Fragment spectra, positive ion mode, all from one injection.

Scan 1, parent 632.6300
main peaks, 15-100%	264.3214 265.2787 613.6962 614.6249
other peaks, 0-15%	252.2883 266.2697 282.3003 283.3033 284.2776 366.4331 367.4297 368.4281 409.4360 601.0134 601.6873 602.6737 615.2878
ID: Likely inorganic or metal-containing ion. A better scan would help confirm this. Confidence 0.77. Retention 1467 s.

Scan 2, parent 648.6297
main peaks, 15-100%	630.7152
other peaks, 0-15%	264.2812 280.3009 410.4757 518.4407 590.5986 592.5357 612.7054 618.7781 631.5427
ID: Best ion formula, uncertain: C42H82NO3+. Another ion of the same compound would help confirm this. Much of the strong signal is not assigned to this ion. Retention 1468 s.

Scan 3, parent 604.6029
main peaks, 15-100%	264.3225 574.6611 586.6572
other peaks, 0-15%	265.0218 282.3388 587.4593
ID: Best ion formula, uncertain: C40H78NO2+. A better scan would help confirm this. Much of the strong signal is not assigned to this ion. Retention 1469 s.

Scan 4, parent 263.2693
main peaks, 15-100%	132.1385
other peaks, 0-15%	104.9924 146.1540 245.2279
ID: Best ion formula, uncertain: C14H35N2O2+. Confidence 0.74. Retention 1473 s.
Assigned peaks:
m/z 132.1385 C7H18NO+

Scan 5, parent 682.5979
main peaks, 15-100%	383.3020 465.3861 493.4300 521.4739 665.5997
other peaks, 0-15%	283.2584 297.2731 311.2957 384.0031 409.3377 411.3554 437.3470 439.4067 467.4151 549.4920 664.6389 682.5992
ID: Best ion formula, uncertain: C41H80NO6+. Retention 1474 s.

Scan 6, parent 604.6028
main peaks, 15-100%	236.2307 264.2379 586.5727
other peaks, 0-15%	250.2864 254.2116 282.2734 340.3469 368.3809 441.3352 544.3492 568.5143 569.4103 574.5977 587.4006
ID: The ion is C40H78NO2+. A better scan would help confirm this. Retention 1480 s.

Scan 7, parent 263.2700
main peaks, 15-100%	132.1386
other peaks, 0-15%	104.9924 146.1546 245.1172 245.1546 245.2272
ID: Best ion formula, uncertain: C14H35N2O2+. Confidence 0.74. Retention 1487 s.
Assigned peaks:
m/z 132.1386 C7H18NO+

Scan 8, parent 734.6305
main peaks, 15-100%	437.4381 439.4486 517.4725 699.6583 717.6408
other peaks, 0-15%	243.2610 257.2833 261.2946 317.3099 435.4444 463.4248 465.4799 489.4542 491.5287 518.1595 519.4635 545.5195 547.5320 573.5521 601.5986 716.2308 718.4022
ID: Best ion formula, uncertain: C45H84NO6+. A better scan would help confirm this. Retention 1490 s.

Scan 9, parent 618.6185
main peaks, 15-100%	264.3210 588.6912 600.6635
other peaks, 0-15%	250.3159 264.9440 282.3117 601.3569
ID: Likely inorganic or metal-containing ion. A better scan would help confirm this. Confidence 0.78. Retention 1496 s.

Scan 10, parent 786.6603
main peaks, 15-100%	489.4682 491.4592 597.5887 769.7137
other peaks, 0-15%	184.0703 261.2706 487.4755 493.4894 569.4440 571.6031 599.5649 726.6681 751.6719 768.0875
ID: Best ion formula, uncertain: C49H88NO6+. A better scan would help confirm this. Much of the strong signal is not assigned to this ion. Retention 1505 s.

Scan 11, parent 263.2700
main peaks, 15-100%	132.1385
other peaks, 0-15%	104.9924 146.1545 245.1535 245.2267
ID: Best ion formula, uncertain: C14H35N2O2+. Confidence 0.74. Retention 1510 s.
Assigned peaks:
m/z 132.1385 C7H18NO+

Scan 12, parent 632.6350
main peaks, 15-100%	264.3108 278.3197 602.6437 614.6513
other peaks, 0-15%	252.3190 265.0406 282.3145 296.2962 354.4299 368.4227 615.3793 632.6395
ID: Best ion formula, uncertain: C42H82NO2+. A better scan would help confirm this. Much of the strong signal is not assigned to this ion. Retention 1511 s.

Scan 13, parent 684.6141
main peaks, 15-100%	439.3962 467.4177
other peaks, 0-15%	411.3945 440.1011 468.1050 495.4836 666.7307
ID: The ion is C41H82NO6+. A better scan would help confirm this. Retention 1513 s.

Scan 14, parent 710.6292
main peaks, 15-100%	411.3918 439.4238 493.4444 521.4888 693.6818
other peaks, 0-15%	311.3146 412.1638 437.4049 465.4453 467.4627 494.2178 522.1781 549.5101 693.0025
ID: The ion is C43H84NO6+. A better scan would help confirm this. Retention 1516 s.

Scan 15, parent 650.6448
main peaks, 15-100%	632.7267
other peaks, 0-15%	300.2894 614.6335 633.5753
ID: Best ion formula, uncertain: C42H84NO3+. Much of the strong signal is not assigned to this ion. Retention 1517 s.

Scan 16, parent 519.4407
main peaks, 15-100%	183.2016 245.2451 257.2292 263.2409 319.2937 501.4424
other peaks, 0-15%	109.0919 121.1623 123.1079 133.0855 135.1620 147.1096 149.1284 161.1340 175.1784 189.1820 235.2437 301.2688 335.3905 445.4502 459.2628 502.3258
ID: Best ion formula, uncertain: C33H59O4+. A better scan would help confirm this. Retention 1523 s.

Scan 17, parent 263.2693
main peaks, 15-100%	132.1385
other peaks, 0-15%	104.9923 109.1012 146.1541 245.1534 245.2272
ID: Best ion formula, uncertain: C14H35N2O2+. Confidence 0.74. Retention 1526 s.
Assigned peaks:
m/z 132.1385 C7H18NO+

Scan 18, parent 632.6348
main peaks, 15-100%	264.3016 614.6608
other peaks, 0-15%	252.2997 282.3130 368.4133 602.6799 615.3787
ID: Best ion formula, uncertain: C42H82NO2+. A better scan would help confirm this. Much of the strong signal is not assigned to this ion. Retention 1528 s.

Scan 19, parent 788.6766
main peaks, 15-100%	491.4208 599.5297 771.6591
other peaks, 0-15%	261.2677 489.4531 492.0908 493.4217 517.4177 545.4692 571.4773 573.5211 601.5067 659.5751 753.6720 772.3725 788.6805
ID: The ion is C49H90NO6+. Retention 1534 s.

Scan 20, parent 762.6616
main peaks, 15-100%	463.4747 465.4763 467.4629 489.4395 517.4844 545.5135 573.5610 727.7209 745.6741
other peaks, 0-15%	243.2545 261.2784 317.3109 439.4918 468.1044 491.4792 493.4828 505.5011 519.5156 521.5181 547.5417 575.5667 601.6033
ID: The ion is C47H88NO6+. A better scan would help confirm this. Confidence 0.96. Retention 1537 s.
Assigned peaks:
m/z 573.5610 C39H73O2+
m/z 545.5135 C33H69O5+
m/z 519.5156 C35H67O2+
m/z 517.4844 C31H65O5+
m/z 467.4629 C34H59+

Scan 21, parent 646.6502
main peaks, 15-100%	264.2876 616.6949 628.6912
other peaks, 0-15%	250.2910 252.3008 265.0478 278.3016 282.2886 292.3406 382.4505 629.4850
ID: The ion is C43H84NO2+. A better scan would help confirm this. Much of the strong signal is not assigned to this ion. Retention 1541 s.

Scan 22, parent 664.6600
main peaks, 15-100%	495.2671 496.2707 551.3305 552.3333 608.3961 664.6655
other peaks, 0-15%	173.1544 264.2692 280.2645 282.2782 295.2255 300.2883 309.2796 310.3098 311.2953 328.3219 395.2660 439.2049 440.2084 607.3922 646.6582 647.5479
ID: Best ion formula, uncertain: C43H86NO3+. Much of the strong signal is not assigned to this ion. Retention 1542 s.

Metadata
Mass spectrometer: LTQ Velos ETD
Method: LC-MS/MS lipidomics positive mode
Run type: pooled QC
Project: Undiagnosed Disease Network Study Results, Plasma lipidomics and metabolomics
